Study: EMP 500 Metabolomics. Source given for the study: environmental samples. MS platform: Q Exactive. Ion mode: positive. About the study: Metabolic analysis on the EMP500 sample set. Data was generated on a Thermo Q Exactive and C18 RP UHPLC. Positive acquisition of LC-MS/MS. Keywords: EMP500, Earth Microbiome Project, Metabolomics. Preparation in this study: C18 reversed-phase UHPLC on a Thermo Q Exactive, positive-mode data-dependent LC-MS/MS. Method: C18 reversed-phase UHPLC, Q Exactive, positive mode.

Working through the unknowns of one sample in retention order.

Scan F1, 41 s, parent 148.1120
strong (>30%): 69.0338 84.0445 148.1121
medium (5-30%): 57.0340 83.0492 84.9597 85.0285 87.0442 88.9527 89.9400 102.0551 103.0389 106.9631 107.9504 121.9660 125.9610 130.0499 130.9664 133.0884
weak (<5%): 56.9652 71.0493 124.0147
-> Ion formula probably C10H14N+. This scan alone may not settle the call. Much of the strong signal is not assigned to this ion.

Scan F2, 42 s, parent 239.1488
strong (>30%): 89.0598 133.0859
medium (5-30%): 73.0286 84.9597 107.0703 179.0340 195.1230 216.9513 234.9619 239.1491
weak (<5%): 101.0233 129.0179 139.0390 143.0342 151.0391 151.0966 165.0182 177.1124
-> Tentatively pentaethylene glycol, OCCOCCOCCOCCOCCO or a related isomer (C10H22O6, [M+H]+). Likely class: Organooxygen compounds.
Assigned peaks: 239.1491 precursor | 195.1230 C8H19O5+ loss of C2H4O | 133.0859 C6H13O3+ loss of C4H10O3 | 107.0703 C4H11O3+ loss of C6H12O3 | 89.0598 C4H9O2+ loss of C6H14O4 | 73.0286 C3H5O2+ loss of C7H18O4
Chance of each structure for C10H22O6 [M+H]+: pentaethylene glycol, OCCOCCOCCOCCOCCO 43% | 2-[2-[1-[2-(2-hydroxyethoxy)ethoxy]ethoxy]ethoxy]ethanol, CC(OCCOCCO)OCCOCCO 3% | not listed 54%

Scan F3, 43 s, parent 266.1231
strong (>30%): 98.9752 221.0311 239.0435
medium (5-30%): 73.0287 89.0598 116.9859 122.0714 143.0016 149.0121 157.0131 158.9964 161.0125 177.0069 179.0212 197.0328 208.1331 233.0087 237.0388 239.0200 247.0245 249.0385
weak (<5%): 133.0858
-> Fragments with one fitting formula: 89.0598 C4H9O2+, 73.0287 C3H5O2+. Formula: undetermined. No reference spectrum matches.

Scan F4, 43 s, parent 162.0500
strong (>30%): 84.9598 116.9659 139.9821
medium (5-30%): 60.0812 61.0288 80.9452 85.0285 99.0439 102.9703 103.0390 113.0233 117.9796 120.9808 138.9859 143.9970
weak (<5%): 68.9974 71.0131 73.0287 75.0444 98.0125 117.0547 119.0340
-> Fragments with one fitting formula: 61.0288 C2H5O2+. Formula: undetermined. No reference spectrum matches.

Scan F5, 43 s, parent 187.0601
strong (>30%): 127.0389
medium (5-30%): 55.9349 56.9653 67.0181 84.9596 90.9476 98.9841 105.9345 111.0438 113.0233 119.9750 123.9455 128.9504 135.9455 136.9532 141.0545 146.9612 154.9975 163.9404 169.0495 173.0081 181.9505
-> C8H11O5+; most likely C8H10O5 as [M+H]+. No structure assigned.
Assigned peaks: 169.0495 C8H9O4+ loss of H2O | 141.0545 C7H9O3+ loss of CH2O2 | 127.0389 C6H7O3+ loss of C2H4O2 | 113.0233 C5H5O3+ loss of C3H6O2 | 111.0438 C6H7O2+ loss of C2H4O3 | 67.0181 C4H3O+ loss of C4H8O4

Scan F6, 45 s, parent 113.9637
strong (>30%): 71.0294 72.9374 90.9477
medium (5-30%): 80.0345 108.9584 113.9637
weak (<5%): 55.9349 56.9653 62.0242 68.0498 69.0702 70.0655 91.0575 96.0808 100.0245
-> Likely iron adduct ion: FeC2H4NO+.

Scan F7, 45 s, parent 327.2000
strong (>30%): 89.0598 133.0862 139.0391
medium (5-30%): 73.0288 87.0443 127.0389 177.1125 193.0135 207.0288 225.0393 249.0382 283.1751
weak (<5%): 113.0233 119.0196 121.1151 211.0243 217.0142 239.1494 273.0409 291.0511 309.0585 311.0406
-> [M+H]+ of C14H30O8, probably heptaethylene glycol, OCCOCCOCCOCCOCCOCCOCCO. Likely class: Organooxygen compounds.
Assigned peaks: 283.1751 C12H27O7+ loss of C2H4O | 177.1125 C8H17O4+ loss of C6H14O4 | 139.0391 C7H7O3+ loss of C7H24O5 | 133.0862 C6H13O3+ loss of C8H18O5 | 127.0389 C6H7O3+ | 89.0598 C4H9O2+ | 87.0443 C4H7O2+ | 73.0288 C3H5O2+
Chance of each structure for C14H30O8 [M+H]+: heptaethylene glycol, OCCOCCOCCOCCOCCOCCOCCO 70% | not listed 30%

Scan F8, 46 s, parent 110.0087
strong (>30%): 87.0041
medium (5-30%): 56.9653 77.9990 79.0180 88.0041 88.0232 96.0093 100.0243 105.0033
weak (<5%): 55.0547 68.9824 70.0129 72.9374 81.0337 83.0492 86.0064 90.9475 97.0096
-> Likely magnesium adduct ion: MgC3H4NO2+.

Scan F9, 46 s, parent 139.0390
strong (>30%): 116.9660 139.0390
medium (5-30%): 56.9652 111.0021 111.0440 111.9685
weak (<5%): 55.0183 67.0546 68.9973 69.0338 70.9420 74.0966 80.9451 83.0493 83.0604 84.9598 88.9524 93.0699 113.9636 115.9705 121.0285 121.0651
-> C7H7O3+; most likely C7H6O3 as [M+H]+. No structure assigned.

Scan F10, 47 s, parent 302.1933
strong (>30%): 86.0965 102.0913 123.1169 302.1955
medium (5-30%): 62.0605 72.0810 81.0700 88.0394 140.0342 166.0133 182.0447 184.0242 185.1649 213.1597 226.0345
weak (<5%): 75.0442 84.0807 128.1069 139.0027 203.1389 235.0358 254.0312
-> Ion formula probably C15H28NO5+.
Assigned peaks: 302.1955 precursor | 140.0342 C6H6NO3+ loss of C9H22O2 | 123.1169 C9H15+ loss of C6H13NO5 | 102.0913 C5H12NO+ | 88.0394 C3H6NO2+ | 86.0965 C5H12N+ | 81.0700 C6H9+ | 72.0810 C4H10N+ | 62.0605 C2H8NO+
Chance of each structure for C15H27NO5 [M+H]+: CC1(C)CC(OC(=O)CCC(=O)O)CC(C)(C)N1CCO 17% | CCON1C(C)(C)CC(OC(=O)CCC(=O)O)CC1(C)C 5% | not listed 78%

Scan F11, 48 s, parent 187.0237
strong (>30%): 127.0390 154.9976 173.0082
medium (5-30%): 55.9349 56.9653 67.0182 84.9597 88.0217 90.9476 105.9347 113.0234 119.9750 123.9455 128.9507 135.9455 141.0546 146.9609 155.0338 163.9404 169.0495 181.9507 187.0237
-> C7H7O6+; most likely C7H6O6 as [M+H]+. No structure assigned.
Assigned peaks: 187.0237 precursor | 173.0082 C6H5O6+ loss of CH2 | 113.0234 C5H5O3+ loss of C2H2O3 | 67.0182 C4H3O+ loss of C3H4O5

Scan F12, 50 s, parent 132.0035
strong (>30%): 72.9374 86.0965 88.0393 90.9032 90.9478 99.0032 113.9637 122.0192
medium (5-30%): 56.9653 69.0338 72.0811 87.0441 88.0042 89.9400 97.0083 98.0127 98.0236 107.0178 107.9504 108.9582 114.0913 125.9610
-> Formula: undetermined. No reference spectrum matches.

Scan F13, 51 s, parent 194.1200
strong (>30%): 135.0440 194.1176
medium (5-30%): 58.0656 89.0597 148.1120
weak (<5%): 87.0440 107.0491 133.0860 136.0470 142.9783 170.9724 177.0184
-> C11H16NO2+; most likely C11H15NO2 as [M+H]+. No structure assigned.
Assigned peaks: 194.1176 precursor | 148.1120 C10H14N+ loss of CH2O2 | 135.0440 C8H7O2+ loss of C3H9N | 107.0491 C7H7O+ loss of C4H9NO | 58.0656 C3H8N+ loss of C8H8O2
Chance of each structure for C11H15NO2 [M+H]+: Butyl 4-aminobenzoate, CCCCOC(=O)c1ccc(N)cc1 20% | pentyl pyridine-4-carboxylate, CCCCCOC(=O)c1ccncc1 4% | not listed 76%

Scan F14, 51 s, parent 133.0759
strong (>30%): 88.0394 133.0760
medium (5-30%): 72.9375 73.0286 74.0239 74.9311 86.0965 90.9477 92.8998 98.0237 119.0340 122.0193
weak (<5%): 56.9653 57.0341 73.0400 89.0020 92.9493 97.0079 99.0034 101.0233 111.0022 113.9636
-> Ion formula probably C8H9N2+. This spectrum alone may not be enough to confirm it. Much of the strong signal is not assigned to this ion.

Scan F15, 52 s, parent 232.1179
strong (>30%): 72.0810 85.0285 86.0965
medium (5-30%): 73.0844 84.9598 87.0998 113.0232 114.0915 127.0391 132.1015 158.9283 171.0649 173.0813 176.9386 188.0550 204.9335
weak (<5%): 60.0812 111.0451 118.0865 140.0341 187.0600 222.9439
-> C10H18NO5+; most likely C10H17NO5 as [M+H]+. No structure assigned. Likely class: Carboxylic acids and derivatives. This scan alone may not settle the call.
Assigned peaks: 188.0550 C7H10NO5+ loss of C3H8 | 187.0600 C8H11O5+ loss of C2H7N | 173.0813 C8H13O4+ loss of C2H5NO | 171.0649 C8H11O4+ loss of C2H7NO | 132.1015 C6H14NO2+ loss of C4H4O3 | 127.0391 C6H7O3+ loss of C4H11NO2 | 118.0865 C5H12NO2+ loss of C5H6O3 | 114.0915 C6H12NO+ loss of C4H6O4 | 113.0232 C5H5O3+ loss of C5H13NO2 | 86.0965 C5H12N+ loss of C5H6O5 | 85.0285 C4H5O2+ loss of C6H13NO3 | 72.0810 C4H10N+ loss of C6H8O5

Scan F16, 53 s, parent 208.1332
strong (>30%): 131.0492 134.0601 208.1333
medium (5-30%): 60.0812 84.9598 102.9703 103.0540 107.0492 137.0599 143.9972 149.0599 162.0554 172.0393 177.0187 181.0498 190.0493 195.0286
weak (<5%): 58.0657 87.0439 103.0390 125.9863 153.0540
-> Composition C12H18NO2+; not identified further. This scan alone may not settle the call.

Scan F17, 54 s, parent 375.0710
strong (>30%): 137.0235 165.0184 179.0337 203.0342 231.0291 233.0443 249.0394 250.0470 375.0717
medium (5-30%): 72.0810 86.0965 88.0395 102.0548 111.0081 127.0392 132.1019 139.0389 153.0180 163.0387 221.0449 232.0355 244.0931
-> Fragments with one fitting formula: 127.0392 C6H7O3+, 111.0081 C5H3O3+, 102.0548 C4H8NO2+, 88.0395 C3H6NO2+, 86.0965 C5H12N+, 72.0810 C4H10N+. Often a marker: 86.0965 (leucine or isoleucine immonium); isomers are possible. Formula: undetermined. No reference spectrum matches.

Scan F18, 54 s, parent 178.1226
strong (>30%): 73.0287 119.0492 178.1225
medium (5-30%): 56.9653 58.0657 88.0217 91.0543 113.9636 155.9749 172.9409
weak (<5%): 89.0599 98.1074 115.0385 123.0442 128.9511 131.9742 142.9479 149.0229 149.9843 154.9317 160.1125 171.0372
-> Ion formula probably C11H16NO+.

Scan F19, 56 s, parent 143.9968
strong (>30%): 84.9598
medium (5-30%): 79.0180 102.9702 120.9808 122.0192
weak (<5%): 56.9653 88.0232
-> Reads as inorganic or metal-containing ion.

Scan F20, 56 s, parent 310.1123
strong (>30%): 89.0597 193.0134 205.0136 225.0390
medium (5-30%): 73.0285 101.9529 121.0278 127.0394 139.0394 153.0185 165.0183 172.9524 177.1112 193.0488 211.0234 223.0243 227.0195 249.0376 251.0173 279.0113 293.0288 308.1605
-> Fragments with one fitting formula: 139.0394 C7H7O3+, 127.0394 C6H7O3+, 89.0597 C4H9O2+, 73.0285 C3H5O2+. Often a marker: 89.0597 (polyethylene glycol unit); isomers are possible. Formula: undetermined. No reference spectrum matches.

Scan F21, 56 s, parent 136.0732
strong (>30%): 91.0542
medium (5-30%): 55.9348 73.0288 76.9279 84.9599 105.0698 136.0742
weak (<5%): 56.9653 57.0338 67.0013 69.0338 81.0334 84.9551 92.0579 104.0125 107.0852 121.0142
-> Composition C6H11NNaO+; not identified further. Another ion of the same compound would help confirm this.

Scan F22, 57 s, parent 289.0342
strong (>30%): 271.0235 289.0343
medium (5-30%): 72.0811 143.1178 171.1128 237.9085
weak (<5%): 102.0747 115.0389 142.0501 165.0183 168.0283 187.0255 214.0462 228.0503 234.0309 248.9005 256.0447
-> C14H9O7+; most likely C14H8O7 as [M+H]+. No structure assigned. This scan alone may not settle the call.
